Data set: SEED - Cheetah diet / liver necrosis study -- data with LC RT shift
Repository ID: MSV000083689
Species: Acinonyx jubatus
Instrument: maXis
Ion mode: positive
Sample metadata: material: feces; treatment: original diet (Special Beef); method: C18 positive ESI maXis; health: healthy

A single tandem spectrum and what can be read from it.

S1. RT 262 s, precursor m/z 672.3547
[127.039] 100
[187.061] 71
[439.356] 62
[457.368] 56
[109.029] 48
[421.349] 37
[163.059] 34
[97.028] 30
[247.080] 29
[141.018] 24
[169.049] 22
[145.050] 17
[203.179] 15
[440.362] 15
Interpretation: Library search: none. No formula scored well. Fragments with one fitting formula: 127.039 C6H7O3+, 109.029 C6H5O2+, 97.028 C5H5O2+.
